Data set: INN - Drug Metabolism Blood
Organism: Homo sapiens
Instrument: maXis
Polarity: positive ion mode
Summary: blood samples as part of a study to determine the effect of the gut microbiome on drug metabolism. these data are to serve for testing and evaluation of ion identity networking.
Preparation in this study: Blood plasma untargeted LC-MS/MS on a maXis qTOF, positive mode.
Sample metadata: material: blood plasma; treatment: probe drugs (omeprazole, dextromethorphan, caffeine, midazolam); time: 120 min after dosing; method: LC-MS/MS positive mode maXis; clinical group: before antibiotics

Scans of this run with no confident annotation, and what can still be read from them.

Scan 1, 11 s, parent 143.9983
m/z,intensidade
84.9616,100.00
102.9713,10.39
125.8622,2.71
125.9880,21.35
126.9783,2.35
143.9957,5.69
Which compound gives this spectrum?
Reads as inorganic or metal-containing ion.

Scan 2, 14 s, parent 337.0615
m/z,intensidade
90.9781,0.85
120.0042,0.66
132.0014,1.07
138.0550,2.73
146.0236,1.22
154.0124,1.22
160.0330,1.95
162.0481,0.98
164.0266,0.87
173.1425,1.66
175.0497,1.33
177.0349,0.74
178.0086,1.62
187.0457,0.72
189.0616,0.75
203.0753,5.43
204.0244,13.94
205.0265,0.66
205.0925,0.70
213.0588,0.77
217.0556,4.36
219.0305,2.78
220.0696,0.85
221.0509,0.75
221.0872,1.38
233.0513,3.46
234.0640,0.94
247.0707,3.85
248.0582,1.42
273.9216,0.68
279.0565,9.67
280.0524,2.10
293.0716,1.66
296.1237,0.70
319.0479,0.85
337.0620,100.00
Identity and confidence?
Neutral losses: CO2 to 293.0716. Candidate ion formulas, none certain: C15H11F2N2O5+ 0.67; C13H13N4O5S+ 0.22. The first would be C15H10F2N2O5 as [M+H]+. If C15H11F2N2O5+: fragment formulas: 293.0716 C14H11F2N2O3+, 279.0565 C13H9F2N2O3+, 248.0582 C12H10NO5+, 233.0513 C12H7F2N2O+, 221.0872 C12H11F2N2+, 219.0305 C11H7O5+, 175.0497 C9H7N2O2+. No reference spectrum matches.

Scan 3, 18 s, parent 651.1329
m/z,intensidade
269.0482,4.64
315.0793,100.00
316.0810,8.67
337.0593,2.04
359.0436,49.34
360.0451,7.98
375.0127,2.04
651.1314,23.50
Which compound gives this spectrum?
Candidate ion formulas, none certain: C32H27O15+ 0.39. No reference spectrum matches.

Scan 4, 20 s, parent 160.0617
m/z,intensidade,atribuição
86.0583,4.26,
88.0425,5.97,
102.0542,7.25,C4H8NO2+
114.0576,18.55,
115.0587,8.53,
131.0243,7.68,
132.0674,87.65,C5H10NO3+
132.0890,6.82,
132.8623,3.63,
133.0673,11.09,
143.0291,8.95,
160.0620,100.00,C6H10NO4+ precursor
Best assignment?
C6H10NO4+; most likely C6H9NO4 as [M+H]+. No structure assigned. This scan alone may not settle the call.
Possible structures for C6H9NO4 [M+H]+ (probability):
  6,8-dioxa-3-azabicyclo[3.2.1]octane-5-carboxylic acid, O=C(O)C12CNCC(CO1)O2 0.22
  not listed 0.78

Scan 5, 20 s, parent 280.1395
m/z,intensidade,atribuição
85.0285,22.57,C4H5O2+
87.0455,6.21,C4H7O2+
91.0388,7.87,C3H7O3+
103.0419,6.83,
113.0232,6.42,C5H5O3+
118.0883,29.61,C5H12NO2+
118.8752,4.76,
123.9210,10.97,
127.0396,13.87,C6H7O3+
131.0346,7.04,C5H7O4+
146.0779,16.98,
150.0769,4.97,C5H12NO4+
160.1004,27.32,
161.0948,7.66,
174.0193,6.83,
180.0947,7.45,
196.0953,6.21,
198.1175,5.18,
199.1180,4.76,
208.0131,6.21,
216.1232,29.61,C10H18NO4+
225.1232,8.70,
234.1332,6.62,C10H20NO5+
244.1148,14.49,
245.1186,9.73,
246.0956,5.59,C10H16NO6+
262.1019,6.00,
262.1299,100.00,C11H20NO6+
263.1357,16.15,
263.1655,6.42,
Best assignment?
Best ion formula, uncertain: C11H22NO7+.
Possible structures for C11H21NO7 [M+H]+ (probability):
  N-(1-deoxy-fructopyranos-1-yl)-valine betaine, CC(C)C(NCC1(O)OCC(O)C(O)C1O)C(=O)O 0.09
  O=CC(NCCCCC(=O)O)C(O)C(O)C(O)CO 0.04
  N-(1-Deoxy-1-fructosyl)valine, CC(C)C(NCC1(O)OC(CO)C(O)C1O)C(=O)O 0.03
  not listed 0.84

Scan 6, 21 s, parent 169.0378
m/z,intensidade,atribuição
84.9644,4.92,
110.0134,6.81,
115.9783,6.43,
141.0424,10.02,C4H5N4O2+
169.0357,100.00,C5H5N4O3+ precursor
What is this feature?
[M+H]+ of C5H4N4O3, probably Uric acid, O=c1[nH]c(=O)c2[nH]c(O)nc2[nH]1. This scan alone may not settle the call.
Possible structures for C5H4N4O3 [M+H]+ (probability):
  Uric acid, O=c1[nH]c(=O)c2[nH]c(O)nc2[nH]1 0.71
  2,4-dihydro-1H-pyrazolo[4,3-d]pyrimidine-3,5,7-trione, O=c1[nH]c(=O)c2[nH][nH]c(=O)c2[nH]1 0.03
  not listed 0.26

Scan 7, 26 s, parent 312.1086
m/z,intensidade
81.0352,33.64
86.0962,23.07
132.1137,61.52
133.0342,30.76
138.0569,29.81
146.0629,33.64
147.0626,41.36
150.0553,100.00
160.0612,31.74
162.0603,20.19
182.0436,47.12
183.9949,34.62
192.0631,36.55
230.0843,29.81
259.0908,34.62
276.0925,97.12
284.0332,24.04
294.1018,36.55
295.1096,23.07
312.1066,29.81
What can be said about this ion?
Neutral losses: C6H10O5 to 150.0553. Fragments with one fitting formula: 132.1137 C5H14N3O+, 86.0962 C5H12N+. Possible markers: 86.0962 (leucine or isoleucine immonium). No confident formula. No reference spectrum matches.

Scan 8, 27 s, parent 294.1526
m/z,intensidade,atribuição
132.0663,26.15,C5H10NO3+
160.0617,100.00,C6H10NO4+
161.0655,7.60,
247.0911,2.98,
276.1460,5.62,C12H22NO6+
277.1487,2.04,
Identity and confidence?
C12H24NO7+; most likely C12H23NO7 as [M+H]+. No structure assigned. Likely class: Carboxylic acids and derivatives.

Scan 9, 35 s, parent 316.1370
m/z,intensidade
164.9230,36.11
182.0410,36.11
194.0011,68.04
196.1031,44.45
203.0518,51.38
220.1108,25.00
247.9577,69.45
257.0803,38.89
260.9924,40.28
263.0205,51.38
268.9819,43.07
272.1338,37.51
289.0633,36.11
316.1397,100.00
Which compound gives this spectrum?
Best ion formula, uncertain: C12H23NNaO7+. This scan alone may not settle the call.

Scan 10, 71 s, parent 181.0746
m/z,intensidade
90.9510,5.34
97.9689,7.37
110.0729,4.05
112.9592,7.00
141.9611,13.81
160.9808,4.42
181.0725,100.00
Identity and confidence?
Reads as inorganic or metal-containing ion. This scan alone may not settle the call.

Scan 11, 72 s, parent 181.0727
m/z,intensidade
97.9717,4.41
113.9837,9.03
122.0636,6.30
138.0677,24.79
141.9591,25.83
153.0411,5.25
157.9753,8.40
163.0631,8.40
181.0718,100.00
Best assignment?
Best ion formula, uncertain: C7H9N4O2+.

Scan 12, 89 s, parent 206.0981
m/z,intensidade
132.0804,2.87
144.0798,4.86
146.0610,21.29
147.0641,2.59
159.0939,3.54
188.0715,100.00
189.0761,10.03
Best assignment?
[M+H]+ of C11H12N2O2, probably Tryptophan, NC(Cc1c[nH]c2ccccc12)C(=O)O. Likely class: Indoles and derivatives. The selected precursor is its M+1 isotope peak.

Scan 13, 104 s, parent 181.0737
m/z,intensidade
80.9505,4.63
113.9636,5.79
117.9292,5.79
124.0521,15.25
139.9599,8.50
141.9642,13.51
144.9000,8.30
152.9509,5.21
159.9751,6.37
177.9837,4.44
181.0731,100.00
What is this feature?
Best ion formula, uncertain: C7H9N4O2+. This scan alone may not settle the call.

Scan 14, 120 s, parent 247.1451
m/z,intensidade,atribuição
132.0793,2.44,
140.0706,2.83,
142.0345,4.00,
143.0712,3.03,
144.0796,8.79,C10H10N+
146.0643,17.58,
160.0763,4.39,C10H10NO+
170.0621,2.93,
186.9060,4.10,
187.9923,2.83,
188.0710,100.00,C11H10NO2+
189.0740,20.61,
190.0775,2.73,
224.9420,3.12,
247.1427,15.33,C14H19N2O2+ precursor
Which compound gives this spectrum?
The ion is C14H19N2O2+. This scan alone may not settle the call.

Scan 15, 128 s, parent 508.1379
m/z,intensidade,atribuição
135.0565,5.52,C7H7N2O+
136.0600,2.45,
136.0780,3.99,
150.0907,2.38,
150.1328,2.38,
151.0750,2.38,
151.1006,20.09,
152.1044,2.68,
165.0178,5.75,C8H5O4+
168.1005,13.65,C4H14N3O4+
180.0517,4.91,C5H10NO6+
198.0602,100.00,
199.0631,16.56,
200.0541,4.83,
201.0553,2.53,
208.9255,2.61,
244.9022,2.45,
292.9354,2.30,
311.0743,4.53,
314.0883,2.15,
380.8017,2.15,
405.8801,2.07,
419.8882,2.76,
425.1720,2.53,
450.8245,2.22,
460.8133,3.83,
508.1359,12.27,C22H26N3O9S+ precursor
What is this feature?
Best ion formula, uncertain: C22H26N3O9S+.
Possible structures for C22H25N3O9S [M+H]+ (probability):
  COc1c(C)cnc(CS(=O)c2nc3ccc(OC4OC(C(=O)O)C(O)C(O)C4O)cc3[nH]2)c1C (in silico) 0.14
  not listed 0.86

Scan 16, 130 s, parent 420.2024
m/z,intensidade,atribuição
86.1077,1.18,
141.0177,0.61,
159.0795,0.95,C11H11O+
172.0738,1.04,
185.1008,0.81,
189.1329,1.21,
199.1082,2.74,
200.1139,1.62,
201.1301,6.23,C14H17O+
227.1441,0.75,
243.0406,0.58,
244.1685,21.77,C16H22NO+
245.1717,2.28,
288.1115,0.52,
317.2059,0.52,
323.1227,0.75,
338.0996,0.52,
341.1313,0.55,
344.8502,0.72,
369.2139,0.75,
376.8750,1.50,
387.0800,0.78,
391.0207,0.95,
392.9067,0.61,
420.2016,100.00,C22H30NO7+ precursor
Which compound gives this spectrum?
Best ion formula, uncertain: C22H30NO7+. This scan alone may not settle the call.
Possible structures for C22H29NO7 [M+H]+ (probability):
  O=C(O)C1OC(Oc2ccc3c(c2)C24CCCCC2C(C3)NCC4)C(O)C(O)C1O 0.27
  O=C(O)C1OC(Oc2ccc3c(c2)C24CCNC(CC2)CC4CC3)C(O)C(O)C1O 0.05
  not listed 0.68
